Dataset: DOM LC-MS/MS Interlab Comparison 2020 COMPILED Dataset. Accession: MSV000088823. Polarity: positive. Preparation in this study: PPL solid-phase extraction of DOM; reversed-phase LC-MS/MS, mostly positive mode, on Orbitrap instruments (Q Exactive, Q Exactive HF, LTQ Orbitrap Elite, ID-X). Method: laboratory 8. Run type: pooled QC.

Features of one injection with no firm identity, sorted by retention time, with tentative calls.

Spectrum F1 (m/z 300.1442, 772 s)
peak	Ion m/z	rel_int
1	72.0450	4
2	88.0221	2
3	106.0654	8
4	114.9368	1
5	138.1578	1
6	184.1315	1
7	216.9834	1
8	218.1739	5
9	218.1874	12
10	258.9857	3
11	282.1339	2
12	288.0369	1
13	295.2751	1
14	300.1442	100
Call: Mass differences fit H2O to 282.1339. No confident formula. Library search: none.

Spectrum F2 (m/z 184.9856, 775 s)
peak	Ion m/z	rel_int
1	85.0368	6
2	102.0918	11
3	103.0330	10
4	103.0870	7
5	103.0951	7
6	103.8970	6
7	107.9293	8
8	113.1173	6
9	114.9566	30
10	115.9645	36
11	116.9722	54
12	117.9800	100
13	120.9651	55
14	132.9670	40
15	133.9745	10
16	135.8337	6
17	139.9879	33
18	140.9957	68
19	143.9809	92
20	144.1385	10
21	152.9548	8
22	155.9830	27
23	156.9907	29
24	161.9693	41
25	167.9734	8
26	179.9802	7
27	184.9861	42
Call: Likely inorganic or metal-containing ion.

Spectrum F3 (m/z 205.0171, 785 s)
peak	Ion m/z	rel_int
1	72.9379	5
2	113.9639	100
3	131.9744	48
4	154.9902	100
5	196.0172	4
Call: Probably not a sample metabolite as such: iron adduct ion, FeC7H9N4+.

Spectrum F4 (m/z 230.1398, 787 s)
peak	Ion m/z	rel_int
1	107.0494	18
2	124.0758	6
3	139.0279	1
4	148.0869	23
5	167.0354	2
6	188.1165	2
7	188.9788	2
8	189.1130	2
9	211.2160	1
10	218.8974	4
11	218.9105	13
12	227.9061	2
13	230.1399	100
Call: Best ion formula, uncertain: C12H16N5+. This spectrum alone may not be enough to confirm it.

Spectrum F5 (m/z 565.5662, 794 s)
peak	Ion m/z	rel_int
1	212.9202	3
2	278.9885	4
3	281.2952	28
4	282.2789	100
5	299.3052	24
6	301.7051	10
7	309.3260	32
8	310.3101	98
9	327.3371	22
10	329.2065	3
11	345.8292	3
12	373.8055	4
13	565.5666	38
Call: Assigned ions: 327.3371 C20H43N2O+, 282.2789 C18H36NO+, 281.2952 C18H37N2+. [M+H]+ of C36H72N2O2; probably N-[2-(hexadecanoylamino)ethyl]octadecanamide, CCCCCCCCCCCCCCCCCC(=O)NCCNC(=O)CCCCCCCCCCCCCCC or a near isomer.

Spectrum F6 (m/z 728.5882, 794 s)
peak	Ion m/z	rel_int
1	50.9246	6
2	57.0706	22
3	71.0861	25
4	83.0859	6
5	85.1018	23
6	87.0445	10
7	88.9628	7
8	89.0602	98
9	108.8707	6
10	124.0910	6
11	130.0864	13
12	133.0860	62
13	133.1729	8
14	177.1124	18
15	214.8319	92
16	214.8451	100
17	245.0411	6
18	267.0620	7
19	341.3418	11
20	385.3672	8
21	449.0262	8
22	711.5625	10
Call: Ion C38H82NO11+, likely [M+NH4]+ of C38H78O11; structure open. Likely class: Organooxygen compounds.
Chance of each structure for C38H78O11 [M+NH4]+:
- CCCCCCCCCCCCCCCCCCOCCOCCOCCOCCOCCOCCOCCOCCOCCOCCO, p=45%
- none of these, p=55%

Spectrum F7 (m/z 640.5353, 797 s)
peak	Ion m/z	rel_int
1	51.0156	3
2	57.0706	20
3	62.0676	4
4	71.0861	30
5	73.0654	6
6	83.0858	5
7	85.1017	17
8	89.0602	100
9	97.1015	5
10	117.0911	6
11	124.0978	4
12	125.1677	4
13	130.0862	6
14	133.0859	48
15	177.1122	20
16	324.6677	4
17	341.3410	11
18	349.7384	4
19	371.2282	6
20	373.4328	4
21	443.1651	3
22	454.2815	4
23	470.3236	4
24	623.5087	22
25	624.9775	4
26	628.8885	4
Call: Tentatively CCCCCCCCCCCCCCCCCCOCCOCCOCCOCCOCCOCCOCCOCCO or a related isomer (C34H70O9, [M+NH4]+). Likely class: Organooxygen compounds.
Chance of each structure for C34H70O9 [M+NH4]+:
- CCCCCCCCCCCCCCCCCCOCCOCCOCCOCCOCCOCCOCCOCCO, p=58%
- none of these, p=42%

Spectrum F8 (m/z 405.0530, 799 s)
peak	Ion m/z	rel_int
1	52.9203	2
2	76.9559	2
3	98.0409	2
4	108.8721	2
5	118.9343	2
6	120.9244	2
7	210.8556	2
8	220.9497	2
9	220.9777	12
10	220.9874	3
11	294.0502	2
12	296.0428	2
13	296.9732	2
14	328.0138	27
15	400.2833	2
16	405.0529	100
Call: Likely inorganic or metal-containing ion.
